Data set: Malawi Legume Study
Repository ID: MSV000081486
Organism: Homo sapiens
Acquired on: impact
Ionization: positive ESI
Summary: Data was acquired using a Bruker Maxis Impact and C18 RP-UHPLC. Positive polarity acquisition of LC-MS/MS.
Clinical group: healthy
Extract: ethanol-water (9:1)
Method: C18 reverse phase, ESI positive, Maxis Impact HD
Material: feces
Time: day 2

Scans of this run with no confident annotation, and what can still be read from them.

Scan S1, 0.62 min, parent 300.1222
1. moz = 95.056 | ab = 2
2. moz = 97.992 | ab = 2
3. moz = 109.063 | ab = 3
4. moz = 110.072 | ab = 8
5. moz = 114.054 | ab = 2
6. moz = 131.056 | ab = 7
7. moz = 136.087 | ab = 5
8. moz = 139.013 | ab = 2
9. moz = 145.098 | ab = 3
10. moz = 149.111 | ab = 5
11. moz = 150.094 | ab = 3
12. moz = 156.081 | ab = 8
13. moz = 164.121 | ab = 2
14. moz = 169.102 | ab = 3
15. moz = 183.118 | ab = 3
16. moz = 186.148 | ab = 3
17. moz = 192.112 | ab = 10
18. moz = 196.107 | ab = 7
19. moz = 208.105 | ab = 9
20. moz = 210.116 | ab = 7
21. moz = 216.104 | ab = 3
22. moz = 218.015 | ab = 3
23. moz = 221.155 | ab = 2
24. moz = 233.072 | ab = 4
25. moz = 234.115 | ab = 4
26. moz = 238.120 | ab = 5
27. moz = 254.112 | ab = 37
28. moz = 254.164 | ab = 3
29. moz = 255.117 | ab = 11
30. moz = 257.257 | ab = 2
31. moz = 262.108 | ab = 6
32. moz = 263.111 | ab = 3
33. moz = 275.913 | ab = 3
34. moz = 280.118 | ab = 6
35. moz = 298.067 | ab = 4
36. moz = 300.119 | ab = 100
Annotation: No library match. No confident formula. Low-mass fragments fit 156.081 C11H10N+, 114.054 C5H8NO2+.

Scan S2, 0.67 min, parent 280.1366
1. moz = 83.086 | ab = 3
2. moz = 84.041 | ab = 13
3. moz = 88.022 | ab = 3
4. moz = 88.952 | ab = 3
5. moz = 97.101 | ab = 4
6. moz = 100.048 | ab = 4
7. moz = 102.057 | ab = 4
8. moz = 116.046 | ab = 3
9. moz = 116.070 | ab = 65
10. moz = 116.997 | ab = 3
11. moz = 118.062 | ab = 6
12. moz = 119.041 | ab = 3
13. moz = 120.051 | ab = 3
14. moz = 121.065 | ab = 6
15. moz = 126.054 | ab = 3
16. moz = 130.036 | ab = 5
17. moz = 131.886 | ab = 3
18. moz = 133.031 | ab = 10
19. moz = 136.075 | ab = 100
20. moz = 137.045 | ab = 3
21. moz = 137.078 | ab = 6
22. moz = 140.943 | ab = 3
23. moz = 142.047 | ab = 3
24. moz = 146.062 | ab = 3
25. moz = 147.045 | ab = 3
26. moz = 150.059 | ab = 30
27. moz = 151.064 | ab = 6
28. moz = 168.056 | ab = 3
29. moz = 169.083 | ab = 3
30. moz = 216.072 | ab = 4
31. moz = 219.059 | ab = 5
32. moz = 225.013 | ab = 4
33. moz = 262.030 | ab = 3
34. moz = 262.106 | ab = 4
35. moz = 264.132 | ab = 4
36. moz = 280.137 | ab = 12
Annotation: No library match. No confident formula. Low-mass fragments fit 121.065 C8H9O+, 116.070 C5H10NO2+.

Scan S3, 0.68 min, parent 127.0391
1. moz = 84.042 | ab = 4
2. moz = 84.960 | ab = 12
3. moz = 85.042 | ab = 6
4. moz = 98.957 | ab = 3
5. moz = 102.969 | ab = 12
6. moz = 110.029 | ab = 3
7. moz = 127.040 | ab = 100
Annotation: Tentative composition C6H7O3+. This scan alone may not settle the call.

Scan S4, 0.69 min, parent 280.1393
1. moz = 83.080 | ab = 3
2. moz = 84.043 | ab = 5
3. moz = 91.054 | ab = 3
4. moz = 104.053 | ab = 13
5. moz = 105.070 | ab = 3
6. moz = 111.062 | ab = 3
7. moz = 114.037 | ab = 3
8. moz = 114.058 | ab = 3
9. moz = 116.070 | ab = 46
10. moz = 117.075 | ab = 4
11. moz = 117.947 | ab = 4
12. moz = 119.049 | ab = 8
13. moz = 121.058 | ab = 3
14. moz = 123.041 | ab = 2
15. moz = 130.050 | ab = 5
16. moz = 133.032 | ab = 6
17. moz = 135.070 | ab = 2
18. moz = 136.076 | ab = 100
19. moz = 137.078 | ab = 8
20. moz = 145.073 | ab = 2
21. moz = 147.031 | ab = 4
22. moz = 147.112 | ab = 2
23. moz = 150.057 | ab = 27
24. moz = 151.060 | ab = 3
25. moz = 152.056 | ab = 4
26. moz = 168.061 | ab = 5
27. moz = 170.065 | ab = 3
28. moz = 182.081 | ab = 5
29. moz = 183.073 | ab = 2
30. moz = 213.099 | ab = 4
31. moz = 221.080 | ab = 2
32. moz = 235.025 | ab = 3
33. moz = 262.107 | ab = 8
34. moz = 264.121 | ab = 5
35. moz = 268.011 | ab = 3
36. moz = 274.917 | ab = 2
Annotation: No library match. Formula candidates: C12H26NO2S2+ 0.41; C11H22NO7+ 0.41. Low-mass fragments fit 116.070 C5H10NO2+.

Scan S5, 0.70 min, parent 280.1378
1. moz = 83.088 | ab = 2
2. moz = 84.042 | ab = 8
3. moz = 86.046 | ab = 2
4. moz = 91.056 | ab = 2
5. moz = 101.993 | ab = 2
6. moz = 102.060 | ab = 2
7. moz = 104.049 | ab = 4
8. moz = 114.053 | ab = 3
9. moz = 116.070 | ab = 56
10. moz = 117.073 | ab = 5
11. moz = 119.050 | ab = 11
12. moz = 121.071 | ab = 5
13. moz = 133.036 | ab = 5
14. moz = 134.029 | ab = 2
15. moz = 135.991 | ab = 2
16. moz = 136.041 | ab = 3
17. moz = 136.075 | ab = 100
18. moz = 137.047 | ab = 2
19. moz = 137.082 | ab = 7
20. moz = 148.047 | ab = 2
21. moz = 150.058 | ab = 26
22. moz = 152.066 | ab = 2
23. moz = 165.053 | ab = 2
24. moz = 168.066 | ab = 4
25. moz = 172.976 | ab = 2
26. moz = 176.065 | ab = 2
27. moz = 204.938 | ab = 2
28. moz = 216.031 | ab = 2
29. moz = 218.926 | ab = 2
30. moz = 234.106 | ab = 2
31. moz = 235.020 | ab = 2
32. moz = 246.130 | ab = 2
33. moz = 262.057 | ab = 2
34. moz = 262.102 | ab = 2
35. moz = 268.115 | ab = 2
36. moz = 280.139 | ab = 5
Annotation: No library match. Formula candidates: C11H22NO7+ 0.18. Low-mass fragments fit 116.070 C5H10NO2+.

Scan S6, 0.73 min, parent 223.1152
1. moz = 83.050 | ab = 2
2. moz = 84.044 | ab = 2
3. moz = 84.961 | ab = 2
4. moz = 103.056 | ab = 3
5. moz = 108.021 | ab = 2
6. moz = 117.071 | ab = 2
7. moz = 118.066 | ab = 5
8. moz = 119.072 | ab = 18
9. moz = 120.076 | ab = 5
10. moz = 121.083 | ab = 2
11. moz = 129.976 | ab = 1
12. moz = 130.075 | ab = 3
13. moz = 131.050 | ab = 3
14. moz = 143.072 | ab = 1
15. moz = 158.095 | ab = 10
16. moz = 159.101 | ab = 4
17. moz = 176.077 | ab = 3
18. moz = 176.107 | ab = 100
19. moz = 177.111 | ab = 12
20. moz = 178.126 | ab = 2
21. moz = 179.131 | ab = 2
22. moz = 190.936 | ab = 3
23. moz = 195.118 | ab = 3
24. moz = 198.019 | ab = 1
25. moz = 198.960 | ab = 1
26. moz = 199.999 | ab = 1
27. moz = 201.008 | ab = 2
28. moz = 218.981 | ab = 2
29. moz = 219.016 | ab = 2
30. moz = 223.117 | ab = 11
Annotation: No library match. No confident formula.

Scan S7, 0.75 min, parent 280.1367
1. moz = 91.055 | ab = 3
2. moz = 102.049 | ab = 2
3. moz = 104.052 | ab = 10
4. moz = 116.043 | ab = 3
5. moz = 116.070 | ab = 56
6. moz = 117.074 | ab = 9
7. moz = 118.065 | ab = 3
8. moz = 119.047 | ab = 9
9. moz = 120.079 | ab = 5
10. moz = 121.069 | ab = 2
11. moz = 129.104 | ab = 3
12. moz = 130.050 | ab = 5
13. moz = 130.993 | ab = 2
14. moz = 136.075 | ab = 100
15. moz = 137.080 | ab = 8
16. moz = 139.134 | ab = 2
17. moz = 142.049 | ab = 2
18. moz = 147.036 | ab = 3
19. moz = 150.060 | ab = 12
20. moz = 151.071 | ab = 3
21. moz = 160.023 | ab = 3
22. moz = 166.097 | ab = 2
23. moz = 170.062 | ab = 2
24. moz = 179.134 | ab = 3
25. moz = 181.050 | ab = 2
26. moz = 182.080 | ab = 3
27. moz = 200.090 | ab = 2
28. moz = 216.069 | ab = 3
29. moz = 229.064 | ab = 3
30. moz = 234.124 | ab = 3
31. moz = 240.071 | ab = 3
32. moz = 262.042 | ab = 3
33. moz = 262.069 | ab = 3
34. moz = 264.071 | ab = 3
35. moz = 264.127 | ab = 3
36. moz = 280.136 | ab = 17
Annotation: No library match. Formula candidates: C15H22NO2S+ 0.51. The first would be C15H21NO2S as [M+H]+. Assuming C15H22NO2S+: main product ions: 136.075 C8H10NO+, 116.070 C5H10NO2+, 104.052 C4H10NS+.

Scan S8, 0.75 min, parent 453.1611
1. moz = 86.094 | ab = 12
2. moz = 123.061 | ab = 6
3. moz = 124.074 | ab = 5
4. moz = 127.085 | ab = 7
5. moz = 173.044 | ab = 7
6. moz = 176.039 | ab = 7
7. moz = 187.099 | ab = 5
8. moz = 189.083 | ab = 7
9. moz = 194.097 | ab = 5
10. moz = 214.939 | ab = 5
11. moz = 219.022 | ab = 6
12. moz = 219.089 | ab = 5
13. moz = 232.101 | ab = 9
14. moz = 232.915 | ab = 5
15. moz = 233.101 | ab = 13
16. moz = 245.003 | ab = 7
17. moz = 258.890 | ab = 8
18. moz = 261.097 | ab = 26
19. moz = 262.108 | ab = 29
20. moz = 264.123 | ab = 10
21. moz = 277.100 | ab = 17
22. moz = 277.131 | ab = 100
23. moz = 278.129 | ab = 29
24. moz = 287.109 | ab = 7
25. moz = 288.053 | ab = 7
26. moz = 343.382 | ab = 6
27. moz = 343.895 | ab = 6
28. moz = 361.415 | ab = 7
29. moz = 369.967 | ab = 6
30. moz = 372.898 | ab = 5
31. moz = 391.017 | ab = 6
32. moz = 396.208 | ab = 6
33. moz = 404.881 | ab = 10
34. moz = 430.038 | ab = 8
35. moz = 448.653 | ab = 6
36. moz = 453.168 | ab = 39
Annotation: Likely formula C19H24N4O9 ([M+H]+, ion C19H25N4O9+). Likely class: Organooxygen compounds. This scan alone may not settle the call. (p = 0.83).
Peak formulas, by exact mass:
  287.109 C8H19N2O9+
  278.129 C17H16N3O+
  277.131 C15H19NO4+•
  277.100 C5H17N4O9+
  264.123 C14H18NO4+
  262.108 C14H16NO4+
  245.003 C7H5N2O8+
  233.101 C10H17O6+
  194.097 C14H12N+
  173.044 C7H9O5+

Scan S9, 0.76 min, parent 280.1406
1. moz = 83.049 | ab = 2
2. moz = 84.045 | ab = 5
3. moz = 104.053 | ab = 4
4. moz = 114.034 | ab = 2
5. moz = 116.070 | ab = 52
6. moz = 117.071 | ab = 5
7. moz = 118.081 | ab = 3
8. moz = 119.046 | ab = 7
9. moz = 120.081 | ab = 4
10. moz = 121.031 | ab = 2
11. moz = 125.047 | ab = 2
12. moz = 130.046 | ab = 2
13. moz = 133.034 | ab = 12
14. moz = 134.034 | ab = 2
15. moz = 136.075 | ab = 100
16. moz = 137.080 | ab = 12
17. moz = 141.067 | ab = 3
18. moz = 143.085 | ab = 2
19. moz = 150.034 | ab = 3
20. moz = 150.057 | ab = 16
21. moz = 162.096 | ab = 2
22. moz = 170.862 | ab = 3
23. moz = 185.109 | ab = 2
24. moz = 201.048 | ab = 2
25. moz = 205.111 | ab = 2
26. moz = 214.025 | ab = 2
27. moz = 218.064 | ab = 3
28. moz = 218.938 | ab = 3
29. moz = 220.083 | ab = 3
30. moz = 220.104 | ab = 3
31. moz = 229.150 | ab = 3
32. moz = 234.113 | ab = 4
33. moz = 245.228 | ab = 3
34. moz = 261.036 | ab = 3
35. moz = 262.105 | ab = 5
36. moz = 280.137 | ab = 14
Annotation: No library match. No confident formula. Low-mass fragments fit 116.070 C5H10NO2+, 84.045 C4H6NO+.

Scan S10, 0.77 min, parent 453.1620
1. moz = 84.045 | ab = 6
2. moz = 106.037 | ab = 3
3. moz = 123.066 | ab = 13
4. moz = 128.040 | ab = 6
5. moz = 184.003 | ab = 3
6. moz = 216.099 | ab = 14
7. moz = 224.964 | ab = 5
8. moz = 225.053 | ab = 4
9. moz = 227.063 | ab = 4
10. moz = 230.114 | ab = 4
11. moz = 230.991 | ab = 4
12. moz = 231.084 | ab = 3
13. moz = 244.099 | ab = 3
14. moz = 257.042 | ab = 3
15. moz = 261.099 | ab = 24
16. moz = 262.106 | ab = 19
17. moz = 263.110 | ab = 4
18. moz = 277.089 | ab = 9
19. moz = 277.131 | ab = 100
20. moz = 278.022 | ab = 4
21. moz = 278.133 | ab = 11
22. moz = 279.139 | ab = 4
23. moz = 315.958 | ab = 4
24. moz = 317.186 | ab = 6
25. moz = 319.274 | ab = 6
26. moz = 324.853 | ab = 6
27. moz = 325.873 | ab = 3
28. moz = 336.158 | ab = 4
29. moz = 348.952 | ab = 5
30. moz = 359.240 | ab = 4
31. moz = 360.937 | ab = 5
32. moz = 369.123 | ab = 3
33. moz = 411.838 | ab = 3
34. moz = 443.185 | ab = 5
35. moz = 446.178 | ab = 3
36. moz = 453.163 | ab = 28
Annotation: Likely formula C19H24N4O9 ([M+H]+, ion C19H25N4O9+). This scan alone may not settle the call. (p = 0.84).
Peak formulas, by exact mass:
  453.163 precursor
  317.186 C18H25N2O3+
  277.131 C15H19NO4+•
  262.106 C14H16NO4+
  84.045 C4H6NO+

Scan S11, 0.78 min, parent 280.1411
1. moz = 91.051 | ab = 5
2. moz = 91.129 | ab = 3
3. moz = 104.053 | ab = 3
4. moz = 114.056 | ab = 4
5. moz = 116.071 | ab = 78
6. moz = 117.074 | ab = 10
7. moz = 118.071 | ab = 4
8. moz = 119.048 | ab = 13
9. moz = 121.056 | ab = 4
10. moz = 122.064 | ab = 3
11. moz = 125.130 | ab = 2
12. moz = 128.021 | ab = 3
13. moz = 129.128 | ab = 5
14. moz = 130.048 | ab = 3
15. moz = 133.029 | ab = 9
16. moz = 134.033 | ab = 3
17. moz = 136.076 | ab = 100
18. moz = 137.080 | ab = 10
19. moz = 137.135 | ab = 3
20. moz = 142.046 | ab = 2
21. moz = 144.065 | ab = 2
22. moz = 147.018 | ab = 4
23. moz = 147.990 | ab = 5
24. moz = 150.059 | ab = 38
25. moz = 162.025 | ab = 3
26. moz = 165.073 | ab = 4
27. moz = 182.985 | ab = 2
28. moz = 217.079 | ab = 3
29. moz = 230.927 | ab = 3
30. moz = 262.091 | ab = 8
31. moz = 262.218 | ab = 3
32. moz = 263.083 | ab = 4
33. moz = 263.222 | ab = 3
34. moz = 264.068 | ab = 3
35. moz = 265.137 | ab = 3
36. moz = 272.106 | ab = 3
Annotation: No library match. No confident formula. Low-mass fragments fit 136.076 C8H10NO+, 129.128 C8H17O+, 116.071 C5H10NO2+. Possible markers: 136.076 (tyrosine immonium).

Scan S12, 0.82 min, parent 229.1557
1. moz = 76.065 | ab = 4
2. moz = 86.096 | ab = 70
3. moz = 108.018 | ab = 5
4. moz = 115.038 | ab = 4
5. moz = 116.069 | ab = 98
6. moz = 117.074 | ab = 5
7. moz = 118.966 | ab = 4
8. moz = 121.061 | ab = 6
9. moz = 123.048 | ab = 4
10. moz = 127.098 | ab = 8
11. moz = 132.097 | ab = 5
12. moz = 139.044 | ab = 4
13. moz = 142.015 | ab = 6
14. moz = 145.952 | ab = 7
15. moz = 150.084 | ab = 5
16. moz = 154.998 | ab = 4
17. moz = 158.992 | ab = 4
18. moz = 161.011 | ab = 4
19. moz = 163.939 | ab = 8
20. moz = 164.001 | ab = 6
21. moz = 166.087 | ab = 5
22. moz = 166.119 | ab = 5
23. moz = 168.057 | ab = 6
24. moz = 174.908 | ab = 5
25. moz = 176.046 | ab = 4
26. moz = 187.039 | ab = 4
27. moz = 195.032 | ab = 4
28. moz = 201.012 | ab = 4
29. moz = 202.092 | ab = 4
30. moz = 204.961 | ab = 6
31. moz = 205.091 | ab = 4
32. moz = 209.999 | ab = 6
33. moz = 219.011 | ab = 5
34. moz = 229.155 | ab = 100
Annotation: Tentative composition C11H21N2O3+.

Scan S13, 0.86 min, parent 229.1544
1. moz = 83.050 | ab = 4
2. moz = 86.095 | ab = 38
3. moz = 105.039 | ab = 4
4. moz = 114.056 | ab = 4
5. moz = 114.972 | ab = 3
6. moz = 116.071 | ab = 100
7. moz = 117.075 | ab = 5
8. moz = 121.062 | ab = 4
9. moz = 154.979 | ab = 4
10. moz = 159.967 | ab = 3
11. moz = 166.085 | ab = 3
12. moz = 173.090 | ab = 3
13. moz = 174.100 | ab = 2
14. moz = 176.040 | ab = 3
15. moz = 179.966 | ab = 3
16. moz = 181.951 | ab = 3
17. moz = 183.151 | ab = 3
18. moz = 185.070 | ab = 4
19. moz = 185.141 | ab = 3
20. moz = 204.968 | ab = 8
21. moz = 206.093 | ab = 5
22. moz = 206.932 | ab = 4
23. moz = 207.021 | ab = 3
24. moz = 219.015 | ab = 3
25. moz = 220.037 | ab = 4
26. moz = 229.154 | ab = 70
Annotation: Likely formula C11H20N2O3 ([M+H]+, ion C11H21N2O3+). This scan alone may not settle the call. (p = 0.93).
Candidates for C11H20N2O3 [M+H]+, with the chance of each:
  9% H-Ile-Pro-OH, CCC(C)C(N)C(=O)N1CCCC1C(=O)O
  7% Leucylproline, CC(C)CC(N)C(=O)N1CCCC1C(=O)O
  84% something else
Peak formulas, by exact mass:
  229.154 precursor
  121.062 C3H9N2O3+
  116.071 C5H10NO2+

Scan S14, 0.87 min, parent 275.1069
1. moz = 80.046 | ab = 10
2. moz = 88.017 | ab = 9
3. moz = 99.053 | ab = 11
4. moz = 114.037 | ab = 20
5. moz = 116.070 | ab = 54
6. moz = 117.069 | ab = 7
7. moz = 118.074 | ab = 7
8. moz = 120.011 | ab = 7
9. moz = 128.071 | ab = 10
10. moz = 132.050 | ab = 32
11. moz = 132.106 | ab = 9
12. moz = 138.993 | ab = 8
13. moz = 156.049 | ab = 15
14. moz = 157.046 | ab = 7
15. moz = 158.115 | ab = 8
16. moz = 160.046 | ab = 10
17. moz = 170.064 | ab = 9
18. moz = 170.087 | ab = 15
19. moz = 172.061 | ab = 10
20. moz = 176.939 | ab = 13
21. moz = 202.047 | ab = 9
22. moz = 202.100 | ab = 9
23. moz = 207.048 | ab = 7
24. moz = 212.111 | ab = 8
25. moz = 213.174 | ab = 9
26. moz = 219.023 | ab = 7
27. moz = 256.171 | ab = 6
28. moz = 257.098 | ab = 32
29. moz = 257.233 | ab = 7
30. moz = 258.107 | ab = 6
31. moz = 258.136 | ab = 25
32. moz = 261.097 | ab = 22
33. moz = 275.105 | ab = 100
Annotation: The ion is C11H19N2O4S+. This scan alone may not settle the call.

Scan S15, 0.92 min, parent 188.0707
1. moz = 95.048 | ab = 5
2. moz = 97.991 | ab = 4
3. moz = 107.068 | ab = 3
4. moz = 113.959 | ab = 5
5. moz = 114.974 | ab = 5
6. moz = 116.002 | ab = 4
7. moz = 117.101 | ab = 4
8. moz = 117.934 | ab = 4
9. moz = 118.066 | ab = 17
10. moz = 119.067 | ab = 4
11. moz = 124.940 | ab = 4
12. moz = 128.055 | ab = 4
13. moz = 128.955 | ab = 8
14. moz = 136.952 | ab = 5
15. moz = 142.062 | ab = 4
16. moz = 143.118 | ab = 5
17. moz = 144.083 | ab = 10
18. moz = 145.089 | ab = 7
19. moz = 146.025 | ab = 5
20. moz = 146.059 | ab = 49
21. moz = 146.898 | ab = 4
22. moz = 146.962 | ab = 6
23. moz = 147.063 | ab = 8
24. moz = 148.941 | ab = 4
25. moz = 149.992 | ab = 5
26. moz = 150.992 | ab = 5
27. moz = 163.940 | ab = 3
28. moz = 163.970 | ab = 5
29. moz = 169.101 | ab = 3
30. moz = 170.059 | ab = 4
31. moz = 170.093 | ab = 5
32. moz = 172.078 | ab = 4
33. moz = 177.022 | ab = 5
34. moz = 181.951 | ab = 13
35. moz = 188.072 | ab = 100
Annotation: The ion is C11H10NO2+.
